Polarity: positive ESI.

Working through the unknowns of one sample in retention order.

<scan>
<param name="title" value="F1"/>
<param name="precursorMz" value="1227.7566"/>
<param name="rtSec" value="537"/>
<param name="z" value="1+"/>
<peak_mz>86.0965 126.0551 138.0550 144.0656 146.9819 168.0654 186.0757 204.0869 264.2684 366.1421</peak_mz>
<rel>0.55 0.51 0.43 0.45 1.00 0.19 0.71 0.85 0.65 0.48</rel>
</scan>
Ion formula C60H111N2O23+; adduct and structure open. Class: Sphingolipids.
Peak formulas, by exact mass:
  86.0965 C5H12N+
  126.0551 C6H8NO2+
  138.0550 C7H8NO2+
  144.0656 C6H10NO3+
  168.0654 C8H10NO3+
  186.0757 C8H12NO4+
  204.0869 C8H14NO5+
  264.2684 C18H34N+
  366.1421 C17H22N2O7+•

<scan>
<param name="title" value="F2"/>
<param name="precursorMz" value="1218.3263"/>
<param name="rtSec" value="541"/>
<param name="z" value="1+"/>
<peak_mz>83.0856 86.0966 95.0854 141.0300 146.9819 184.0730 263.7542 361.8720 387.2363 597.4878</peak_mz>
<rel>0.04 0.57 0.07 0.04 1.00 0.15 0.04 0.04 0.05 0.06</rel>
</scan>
Low-mass fragments fit 95.0854 C7H11+, 86.0966 C5H12N+.

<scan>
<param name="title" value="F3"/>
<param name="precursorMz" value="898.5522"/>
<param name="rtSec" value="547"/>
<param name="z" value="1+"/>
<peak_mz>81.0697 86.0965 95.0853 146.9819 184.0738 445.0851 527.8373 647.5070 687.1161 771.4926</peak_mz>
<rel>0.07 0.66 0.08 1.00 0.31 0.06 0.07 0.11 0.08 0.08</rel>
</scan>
Low-mass fragments fit 95.0853 C7H11+, 86.0965 C5H12N+, 81.0697 C6H9+.

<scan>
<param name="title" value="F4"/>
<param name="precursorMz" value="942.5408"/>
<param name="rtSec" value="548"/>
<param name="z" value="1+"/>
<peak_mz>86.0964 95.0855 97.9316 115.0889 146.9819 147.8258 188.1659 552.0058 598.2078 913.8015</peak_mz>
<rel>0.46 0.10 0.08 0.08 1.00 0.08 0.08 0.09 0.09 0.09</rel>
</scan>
Low-mass fragments fit 95.0855 C7H11+, 86.0964 C5H12N+. Commonly read as 86.0964 (leucine or isoleucine immonium), though other structures fit.

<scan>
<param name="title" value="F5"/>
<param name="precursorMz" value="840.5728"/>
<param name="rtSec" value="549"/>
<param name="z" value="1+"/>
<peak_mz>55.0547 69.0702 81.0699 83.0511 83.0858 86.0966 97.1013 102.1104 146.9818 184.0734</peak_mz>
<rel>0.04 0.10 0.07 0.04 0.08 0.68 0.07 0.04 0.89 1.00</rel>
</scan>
Low-mass fragments fit 97.1013 C7H13+, 86.0966 C5H12N+, 83.0858 C6H11+, 81.0699 C6H9+, 69.0702 C5H9+.

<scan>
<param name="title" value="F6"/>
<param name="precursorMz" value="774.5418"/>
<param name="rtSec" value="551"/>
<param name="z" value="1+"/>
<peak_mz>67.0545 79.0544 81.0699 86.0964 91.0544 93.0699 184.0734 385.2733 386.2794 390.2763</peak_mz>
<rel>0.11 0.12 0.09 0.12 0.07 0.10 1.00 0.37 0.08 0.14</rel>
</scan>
Ion formula C45H77NO7P+; adduct and structure open. Class: Glycerophospholipids. A better scan would help confirm this.
Peak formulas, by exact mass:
  67.0545 C5H7+
  79.0544 C6H7+
  81.0699 C6H9+
  86.0964 C5H12N+
  91.0544 C7H7+
  93.0699 C7H9+
  184.0734 C5H15NO4P+
  385.2733 C25H37O3+
  390.2763 C20H41NO4P+

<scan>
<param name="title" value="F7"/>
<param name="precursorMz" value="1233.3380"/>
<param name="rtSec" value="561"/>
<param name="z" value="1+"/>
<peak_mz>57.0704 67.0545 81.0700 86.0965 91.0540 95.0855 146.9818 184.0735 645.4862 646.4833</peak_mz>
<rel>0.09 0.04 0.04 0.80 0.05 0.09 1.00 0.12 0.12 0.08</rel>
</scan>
Low-mass fragments fit 95.0855 C7H11+, 86.0965 C5H12N+, 57.0704 C4H9+.

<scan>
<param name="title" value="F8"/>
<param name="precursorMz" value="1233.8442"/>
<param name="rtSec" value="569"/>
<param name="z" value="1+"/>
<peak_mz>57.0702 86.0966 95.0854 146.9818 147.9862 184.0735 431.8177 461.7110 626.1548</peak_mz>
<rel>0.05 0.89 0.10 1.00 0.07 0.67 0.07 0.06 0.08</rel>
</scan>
Low-mass fragments fit 95.0854 C7H11+, 86.0966 C5H12N+, 57.0702 C4H9+.
